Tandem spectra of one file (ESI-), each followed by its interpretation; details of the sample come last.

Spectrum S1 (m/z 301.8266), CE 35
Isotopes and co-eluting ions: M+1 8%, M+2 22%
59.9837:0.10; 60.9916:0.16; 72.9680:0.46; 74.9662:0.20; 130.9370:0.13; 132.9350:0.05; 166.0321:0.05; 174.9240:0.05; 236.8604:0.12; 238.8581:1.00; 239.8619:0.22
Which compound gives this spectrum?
Reads as inorganic or metal-containing ion. It comes off at 1041 s.

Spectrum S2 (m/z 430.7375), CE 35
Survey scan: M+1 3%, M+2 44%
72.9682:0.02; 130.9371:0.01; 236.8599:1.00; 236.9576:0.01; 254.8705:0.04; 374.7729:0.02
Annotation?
Reads as inorganic or metal-containing ion. It comes off at 1034 s.

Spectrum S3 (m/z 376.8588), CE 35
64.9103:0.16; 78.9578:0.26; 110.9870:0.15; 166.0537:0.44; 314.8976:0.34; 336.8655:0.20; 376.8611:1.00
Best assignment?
Reads as inorganic or metal-containing ion. It comes off at 1325 s.

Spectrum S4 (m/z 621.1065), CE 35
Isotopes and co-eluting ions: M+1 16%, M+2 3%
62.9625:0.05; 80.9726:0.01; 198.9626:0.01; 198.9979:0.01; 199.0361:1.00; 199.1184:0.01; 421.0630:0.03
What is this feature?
Formula candidates: C38H19F2N2O3S- (82% of fragment height); C35H20F3N2O4S- (82% of fragment height). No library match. It comes off at 330 s.

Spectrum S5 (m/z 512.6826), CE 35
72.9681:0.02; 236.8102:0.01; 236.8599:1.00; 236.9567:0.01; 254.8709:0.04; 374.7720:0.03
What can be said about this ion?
Reads as inorganic or metal-containing ion. It comes off at 1031 s.

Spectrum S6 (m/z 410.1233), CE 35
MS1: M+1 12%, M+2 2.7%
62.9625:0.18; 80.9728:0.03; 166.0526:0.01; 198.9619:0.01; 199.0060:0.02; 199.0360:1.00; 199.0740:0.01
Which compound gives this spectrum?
No confident formula. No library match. It comes off at 336 s.

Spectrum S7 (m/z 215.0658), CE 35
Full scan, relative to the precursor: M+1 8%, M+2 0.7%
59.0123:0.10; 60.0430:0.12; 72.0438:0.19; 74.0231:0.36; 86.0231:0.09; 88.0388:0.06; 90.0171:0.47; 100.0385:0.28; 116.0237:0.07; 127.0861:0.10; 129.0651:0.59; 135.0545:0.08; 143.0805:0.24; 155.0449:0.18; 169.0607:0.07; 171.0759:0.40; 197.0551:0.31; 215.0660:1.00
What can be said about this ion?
Composition C8H11N2O5-; not identified further. This ion alone may not settle the call. It comes off at 510 s.

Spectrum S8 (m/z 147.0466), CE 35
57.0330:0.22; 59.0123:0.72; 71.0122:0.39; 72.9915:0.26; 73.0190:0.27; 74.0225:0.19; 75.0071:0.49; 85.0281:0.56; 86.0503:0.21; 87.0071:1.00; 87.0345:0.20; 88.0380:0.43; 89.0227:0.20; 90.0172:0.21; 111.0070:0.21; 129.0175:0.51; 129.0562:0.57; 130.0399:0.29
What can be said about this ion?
No confident formula. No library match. The spectrum may be mixed. It comes off at 436 s.

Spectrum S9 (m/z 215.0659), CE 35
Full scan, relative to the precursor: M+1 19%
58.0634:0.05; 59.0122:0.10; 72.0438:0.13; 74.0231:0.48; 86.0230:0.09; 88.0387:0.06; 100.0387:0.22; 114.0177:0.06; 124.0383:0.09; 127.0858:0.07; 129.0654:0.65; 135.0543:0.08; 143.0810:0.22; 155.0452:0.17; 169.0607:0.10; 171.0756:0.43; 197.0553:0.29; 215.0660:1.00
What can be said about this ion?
Precursor loses H2O to 197.0553, CH2O2 to 169.0607, C2H4O2 to 155.0452, C3H2O3 to 129.0654. No confident formula. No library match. It comes off at 592 s.

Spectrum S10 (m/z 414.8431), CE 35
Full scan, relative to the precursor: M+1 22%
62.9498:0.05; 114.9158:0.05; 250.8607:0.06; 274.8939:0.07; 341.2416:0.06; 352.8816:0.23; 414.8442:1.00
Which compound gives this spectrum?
Reads as inorganic or metal-containing ion. It comes off at 1238 s.

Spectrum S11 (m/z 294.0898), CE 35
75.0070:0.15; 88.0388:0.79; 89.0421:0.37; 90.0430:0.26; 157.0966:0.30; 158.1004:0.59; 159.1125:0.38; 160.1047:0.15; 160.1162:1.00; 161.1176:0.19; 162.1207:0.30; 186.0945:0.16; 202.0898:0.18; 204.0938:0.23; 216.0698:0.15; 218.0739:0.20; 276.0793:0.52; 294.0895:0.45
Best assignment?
Precursor loses H2O to 276.0793. No confident formula. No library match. It comes off at 583 s.

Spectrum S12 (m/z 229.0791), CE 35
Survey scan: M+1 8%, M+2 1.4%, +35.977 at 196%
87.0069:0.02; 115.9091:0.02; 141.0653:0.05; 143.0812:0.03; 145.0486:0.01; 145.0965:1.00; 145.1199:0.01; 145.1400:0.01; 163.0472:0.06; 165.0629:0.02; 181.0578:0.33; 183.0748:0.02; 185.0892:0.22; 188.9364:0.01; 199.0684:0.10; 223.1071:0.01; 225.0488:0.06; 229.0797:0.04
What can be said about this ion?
Precursor loses CH2O to 199.0684, CO2 to 185.0892. No confident formula. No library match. It comes off at 732 s.

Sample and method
Organism: Mus musculus
Mass spectrometer: Thermo Q Exactive Orbitrap
Study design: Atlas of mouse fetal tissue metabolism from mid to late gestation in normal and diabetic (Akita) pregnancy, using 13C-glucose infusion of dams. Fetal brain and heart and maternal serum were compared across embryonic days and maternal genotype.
Health: diabetic pregnancy (hyperglycemic)
Time: embryonic day 10
Treatment: 13C-glucose infusion of dam for 3 hours
Material: maternal serum
Genotype: Akita diabetic dam
Title: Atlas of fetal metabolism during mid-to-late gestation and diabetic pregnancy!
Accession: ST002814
